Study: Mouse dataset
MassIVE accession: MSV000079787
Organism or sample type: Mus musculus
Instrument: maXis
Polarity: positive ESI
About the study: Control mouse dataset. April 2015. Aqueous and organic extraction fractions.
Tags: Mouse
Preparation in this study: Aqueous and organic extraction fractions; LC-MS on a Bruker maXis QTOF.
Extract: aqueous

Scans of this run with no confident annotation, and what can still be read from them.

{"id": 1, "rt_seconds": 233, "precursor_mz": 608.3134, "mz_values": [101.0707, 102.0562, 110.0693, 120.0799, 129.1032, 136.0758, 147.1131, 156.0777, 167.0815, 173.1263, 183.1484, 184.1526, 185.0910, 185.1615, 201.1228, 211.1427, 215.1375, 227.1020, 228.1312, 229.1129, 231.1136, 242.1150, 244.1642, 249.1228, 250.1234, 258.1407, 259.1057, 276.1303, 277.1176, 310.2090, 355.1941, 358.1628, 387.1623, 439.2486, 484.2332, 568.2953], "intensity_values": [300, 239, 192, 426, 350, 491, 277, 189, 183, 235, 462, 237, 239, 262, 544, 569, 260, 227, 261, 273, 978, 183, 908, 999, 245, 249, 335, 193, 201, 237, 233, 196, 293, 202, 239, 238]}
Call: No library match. No formula scored well. Low-mass fragments fit 101.0707 C4H9N2O+.

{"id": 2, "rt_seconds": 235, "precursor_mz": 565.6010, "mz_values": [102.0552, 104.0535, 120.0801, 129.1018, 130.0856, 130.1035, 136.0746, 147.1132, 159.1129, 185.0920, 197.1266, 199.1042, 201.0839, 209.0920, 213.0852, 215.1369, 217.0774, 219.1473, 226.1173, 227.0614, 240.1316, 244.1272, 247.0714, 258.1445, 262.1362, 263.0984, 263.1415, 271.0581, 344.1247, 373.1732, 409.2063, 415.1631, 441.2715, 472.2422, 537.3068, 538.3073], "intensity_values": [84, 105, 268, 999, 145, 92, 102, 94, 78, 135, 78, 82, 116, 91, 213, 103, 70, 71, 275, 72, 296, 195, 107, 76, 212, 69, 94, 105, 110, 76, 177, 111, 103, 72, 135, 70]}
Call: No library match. No formula scored well. Low-mass fragments fit 130.0856 C6H12NO2+.

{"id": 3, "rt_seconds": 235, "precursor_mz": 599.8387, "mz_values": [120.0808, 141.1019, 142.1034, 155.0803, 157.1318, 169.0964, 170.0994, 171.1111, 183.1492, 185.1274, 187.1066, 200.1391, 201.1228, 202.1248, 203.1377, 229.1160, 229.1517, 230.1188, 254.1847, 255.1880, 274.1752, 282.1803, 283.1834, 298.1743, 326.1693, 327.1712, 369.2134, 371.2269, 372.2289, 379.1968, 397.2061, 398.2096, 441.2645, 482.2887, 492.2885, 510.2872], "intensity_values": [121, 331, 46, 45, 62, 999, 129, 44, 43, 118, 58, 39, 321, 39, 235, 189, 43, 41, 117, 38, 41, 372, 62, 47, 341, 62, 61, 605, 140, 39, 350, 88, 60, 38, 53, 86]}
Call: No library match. No formula scored well. Low-mass fragments fit 169.0964 C8H13N2O2+, 141.1019 C7H13N2O+.

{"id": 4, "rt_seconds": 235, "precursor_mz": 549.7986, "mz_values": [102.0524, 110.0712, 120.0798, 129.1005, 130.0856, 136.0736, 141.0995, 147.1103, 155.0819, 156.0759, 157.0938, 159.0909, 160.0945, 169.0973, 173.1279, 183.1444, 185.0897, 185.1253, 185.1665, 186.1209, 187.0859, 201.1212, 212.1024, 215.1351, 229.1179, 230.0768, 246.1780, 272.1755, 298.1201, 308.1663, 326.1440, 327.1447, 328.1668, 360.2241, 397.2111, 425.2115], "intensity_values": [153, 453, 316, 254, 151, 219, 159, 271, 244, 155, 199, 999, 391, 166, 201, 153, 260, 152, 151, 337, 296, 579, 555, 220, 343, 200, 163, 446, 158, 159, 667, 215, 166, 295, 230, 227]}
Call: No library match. No formula scored well. Low-mass fragments fit 173.1279 C8H17N2O2+, 159.0909 C10H11N2+, 156.0759 C6H10N3O2+, 130.0856 C6H12NO2+.

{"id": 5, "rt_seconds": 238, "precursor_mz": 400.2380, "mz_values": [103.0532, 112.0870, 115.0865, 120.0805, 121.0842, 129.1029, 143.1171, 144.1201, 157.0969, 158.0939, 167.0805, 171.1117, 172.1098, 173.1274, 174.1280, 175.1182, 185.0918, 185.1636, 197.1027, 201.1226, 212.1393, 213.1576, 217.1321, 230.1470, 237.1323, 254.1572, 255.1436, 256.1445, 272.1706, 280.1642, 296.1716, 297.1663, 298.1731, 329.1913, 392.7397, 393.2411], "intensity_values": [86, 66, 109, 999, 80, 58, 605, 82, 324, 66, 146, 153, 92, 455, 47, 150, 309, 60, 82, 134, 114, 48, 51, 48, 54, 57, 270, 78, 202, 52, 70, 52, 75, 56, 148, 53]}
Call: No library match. No formula scored well. Low-mass fragments fit 167.0805 C8H11N2O2+, 157.0969 C7H13N2O2+, 143.1171 C7H15N2O+, 115.0865 C5H11N2O+, 103.0532 C8H7+.

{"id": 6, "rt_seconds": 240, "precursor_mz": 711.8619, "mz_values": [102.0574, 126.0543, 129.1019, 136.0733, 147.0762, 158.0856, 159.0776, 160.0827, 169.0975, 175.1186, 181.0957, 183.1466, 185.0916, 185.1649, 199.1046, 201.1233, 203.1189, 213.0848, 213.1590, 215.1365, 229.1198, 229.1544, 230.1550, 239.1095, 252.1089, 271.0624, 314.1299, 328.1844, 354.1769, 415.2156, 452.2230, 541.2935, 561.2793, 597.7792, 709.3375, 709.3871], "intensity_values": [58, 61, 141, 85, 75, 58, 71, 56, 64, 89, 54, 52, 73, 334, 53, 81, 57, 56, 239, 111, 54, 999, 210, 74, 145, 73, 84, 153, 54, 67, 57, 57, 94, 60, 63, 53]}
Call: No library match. No formula scored well. Low-mass fragments fit 147.0762 C5H11N2O3+, 126.0543 C6H8NO2+.

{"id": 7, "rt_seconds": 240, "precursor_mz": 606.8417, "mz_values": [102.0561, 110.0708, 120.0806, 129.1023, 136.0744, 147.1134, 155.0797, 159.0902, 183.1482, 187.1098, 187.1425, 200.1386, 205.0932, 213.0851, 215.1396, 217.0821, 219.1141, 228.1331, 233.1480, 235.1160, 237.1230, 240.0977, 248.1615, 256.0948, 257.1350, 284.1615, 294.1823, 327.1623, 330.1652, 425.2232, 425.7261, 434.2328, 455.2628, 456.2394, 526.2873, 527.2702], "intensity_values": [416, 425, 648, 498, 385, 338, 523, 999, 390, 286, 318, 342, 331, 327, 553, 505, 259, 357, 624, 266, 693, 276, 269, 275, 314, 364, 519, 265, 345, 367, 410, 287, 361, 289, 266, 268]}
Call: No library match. No formula scored well. Low-mass fragments fit 110.0708 C5H8N3+.

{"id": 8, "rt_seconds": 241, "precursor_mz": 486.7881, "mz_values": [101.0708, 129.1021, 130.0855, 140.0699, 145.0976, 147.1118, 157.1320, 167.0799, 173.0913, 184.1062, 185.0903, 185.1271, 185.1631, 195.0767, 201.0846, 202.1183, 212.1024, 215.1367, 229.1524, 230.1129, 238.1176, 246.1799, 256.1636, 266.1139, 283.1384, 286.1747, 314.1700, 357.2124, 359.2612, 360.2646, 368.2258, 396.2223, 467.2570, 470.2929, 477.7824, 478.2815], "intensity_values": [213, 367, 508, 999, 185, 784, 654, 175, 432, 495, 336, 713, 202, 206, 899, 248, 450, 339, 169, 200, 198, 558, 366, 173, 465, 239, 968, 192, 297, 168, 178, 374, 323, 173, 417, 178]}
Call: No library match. No formula scored well. Low-mass fragments fit 173.0913 C7H13N2O3+, 147.1118 C6H15N2O2+, 140.0699 C7H10NO2+, 130.0855 C6H12NO2+, 101.0708 C4H9N2O+.

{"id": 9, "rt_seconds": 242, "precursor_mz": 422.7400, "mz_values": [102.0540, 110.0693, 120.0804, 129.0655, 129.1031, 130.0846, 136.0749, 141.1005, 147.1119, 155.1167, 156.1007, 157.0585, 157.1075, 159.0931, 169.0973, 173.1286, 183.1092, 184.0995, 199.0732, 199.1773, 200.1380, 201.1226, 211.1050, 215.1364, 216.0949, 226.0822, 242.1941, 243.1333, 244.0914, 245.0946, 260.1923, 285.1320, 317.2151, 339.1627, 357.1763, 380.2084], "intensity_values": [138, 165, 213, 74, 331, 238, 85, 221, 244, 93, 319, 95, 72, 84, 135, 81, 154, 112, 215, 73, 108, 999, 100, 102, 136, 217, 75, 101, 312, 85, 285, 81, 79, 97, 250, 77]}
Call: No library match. No formula scored well. Low-mass fragments fit 157.1075 C6H13N4O+, 147.1119 C6H15N2O2+, 136.0749 C8H10NO+, 129.0655 C5H9N2O2+, 102.0540 C4H8NO2+.

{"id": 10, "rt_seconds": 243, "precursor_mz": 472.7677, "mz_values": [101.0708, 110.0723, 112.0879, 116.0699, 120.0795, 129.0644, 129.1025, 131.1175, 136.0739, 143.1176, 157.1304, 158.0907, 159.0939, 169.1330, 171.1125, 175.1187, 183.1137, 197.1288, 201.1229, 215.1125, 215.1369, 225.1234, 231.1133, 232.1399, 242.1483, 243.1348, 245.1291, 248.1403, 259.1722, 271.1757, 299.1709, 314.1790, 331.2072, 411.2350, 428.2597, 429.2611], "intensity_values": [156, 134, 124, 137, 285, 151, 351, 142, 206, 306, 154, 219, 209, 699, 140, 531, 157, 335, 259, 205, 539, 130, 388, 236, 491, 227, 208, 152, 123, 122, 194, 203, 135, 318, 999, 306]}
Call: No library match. No formula scored well. Low-mass fragments fit 171.1125 C8H15N2O2+, 169.1330 C9H17N2O+, 143.1176 C7H15N2O+, 131.1175 C6H15N2O+, 116.0699 C5H10NO2+, 101.0708 C4H9N2O+.

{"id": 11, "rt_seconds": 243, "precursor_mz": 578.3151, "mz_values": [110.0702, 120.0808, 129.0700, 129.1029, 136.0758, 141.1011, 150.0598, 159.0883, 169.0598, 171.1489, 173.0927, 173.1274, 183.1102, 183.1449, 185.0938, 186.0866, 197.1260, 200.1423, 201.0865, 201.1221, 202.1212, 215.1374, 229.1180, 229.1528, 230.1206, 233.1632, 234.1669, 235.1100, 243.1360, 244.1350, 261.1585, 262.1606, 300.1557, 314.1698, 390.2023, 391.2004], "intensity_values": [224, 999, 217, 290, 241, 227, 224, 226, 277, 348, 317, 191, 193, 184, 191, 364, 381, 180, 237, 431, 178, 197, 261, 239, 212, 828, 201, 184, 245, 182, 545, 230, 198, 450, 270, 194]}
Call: Ion C28H44N5O8+, likely [M+H]+ of C28H43N5O8; structure open. This scan alone may not settle the call.
Structure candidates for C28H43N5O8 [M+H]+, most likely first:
CCC(C)C(NC(=O)C(N)Cc1ccccc1)C(=O)NC(CCC(=O)O)C(=O)NC(C)C(=O)NC(C(=O)O)C(C)C (in silico), p=0.06
CC(C)CC(NC(=O)C(N)Cc1ccccc1)C(=O)NC(CCC(=O)O)C(=O)NC(C)C(=O)NC(C(=O)O)C(C)C (in silico), p=0.04
not listed, p=0.90
Fragment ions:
110.0702: C5H8N3+
129.0700: C10H9+
136.0758: C8H10NO+
141.1011: C7H13N2O+
169.0598: C7H9N2O3+
171.1489: C9H19N2O+
173.1274: C8H17N2O2+
183.1102: C7H13N5O+•
185.0938: C11H11N3+•
186.0866: C7H12N3O3+
197.1260: C8H15N5O+•
200.1423: C14H18N+
201.0865: C8H13N2O4+
201.1221: C9H17N2O3+
202.1212: C13H16NO+
215.1374: C10H19N2O3+
229.1180: C10H17N2O4+
229.1528: C11H21N2O3+
233.1632: C14H21N2O+
235.1100: C17H15O+
243.1360: C16H19O2+
261.1585: C15H21N2O2+
314.1698: C14H24N3O5+
390.2023: C22H30O6+•

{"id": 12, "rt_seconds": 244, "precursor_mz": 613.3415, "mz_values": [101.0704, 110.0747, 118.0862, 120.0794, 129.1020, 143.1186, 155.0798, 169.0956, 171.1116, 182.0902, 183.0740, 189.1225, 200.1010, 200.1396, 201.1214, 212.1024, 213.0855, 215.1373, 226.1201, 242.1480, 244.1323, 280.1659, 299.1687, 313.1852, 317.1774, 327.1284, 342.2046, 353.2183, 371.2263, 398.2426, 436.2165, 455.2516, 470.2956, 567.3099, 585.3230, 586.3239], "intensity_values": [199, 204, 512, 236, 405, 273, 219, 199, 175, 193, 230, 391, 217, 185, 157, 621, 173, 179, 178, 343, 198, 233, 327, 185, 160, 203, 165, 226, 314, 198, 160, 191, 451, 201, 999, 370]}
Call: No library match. No formula scored well. Low-mass fragments fit 118.0862 C5H12NO2+, 101.0704 C4H9N2O+.

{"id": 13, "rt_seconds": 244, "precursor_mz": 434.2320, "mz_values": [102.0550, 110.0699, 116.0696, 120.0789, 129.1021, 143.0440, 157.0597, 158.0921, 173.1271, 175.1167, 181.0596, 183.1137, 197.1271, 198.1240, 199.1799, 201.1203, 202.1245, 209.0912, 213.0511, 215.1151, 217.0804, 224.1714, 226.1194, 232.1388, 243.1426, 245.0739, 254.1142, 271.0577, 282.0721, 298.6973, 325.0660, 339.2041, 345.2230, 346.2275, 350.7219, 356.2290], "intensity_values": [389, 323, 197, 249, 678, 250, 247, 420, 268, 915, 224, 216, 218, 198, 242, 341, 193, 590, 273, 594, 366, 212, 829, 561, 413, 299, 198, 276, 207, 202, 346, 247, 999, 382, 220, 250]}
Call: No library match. No formula scored well. Low-mass fragments fit 157.0597 C6H9N2O3+, 143.0440 C5H7N2O3+, 116.0696 C5H10NO2+, 102.0550 C4H8NO2+.

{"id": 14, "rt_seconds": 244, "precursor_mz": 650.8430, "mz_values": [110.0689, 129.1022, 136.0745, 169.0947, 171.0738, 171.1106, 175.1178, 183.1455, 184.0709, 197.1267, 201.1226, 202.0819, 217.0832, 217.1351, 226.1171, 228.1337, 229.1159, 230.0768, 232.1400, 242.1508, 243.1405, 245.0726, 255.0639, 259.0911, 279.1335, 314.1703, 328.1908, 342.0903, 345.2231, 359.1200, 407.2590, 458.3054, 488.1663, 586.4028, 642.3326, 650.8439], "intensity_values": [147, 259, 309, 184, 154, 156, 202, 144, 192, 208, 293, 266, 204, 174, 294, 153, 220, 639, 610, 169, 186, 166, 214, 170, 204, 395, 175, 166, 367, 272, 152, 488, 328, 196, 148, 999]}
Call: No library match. No formula scored well.

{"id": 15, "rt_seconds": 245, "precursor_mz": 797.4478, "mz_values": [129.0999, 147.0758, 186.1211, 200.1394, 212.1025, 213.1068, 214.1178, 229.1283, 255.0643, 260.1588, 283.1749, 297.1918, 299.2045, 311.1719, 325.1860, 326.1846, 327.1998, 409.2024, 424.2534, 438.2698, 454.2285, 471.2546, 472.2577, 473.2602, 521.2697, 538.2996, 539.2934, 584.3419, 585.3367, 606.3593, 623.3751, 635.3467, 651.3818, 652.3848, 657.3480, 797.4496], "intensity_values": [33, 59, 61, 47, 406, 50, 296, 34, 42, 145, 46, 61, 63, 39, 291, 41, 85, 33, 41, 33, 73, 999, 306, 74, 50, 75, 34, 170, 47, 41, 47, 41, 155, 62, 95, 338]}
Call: Ion C35H61N10O11+, likely [M+H]+ of C35H60N10O11; structure open.
Fragment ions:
147.0758: C5H11N2O3+
212.1025: C9H14N3O3+
214.1178: C9H16N3O3+
255.0643: C15H11O4+
260.1588: C11H22N3O4+
299.2045: C10H23N10O+
326.1846: C19H24N3O2+
454.2285: C20H32N5O7+
538.2996: C28H44NO9+
797.4496: precursor

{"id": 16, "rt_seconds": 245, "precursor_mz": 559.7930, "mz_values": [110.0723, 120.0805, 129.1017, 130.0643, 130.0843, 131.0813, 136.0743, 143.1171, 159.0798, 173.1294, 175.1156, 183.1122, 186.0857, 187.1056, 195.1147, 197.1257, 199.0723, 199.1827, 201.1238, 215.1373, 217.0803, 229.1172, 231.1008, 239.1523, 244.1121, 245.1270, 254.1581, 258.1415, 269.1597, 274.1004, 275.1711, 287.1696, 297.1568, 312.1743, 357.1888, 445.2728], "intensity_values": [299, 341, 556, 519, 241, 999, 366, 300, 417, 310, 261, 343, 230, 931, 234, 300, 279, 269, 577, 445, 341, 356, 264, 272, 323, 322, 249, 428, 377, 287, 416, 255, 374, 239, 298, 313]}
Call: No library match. No formula scored well. Low-mass fragments fit 143.1171 C7H15N2O+, 131.0813 C5H11N2O2+, 130.0643 C9H8N+.
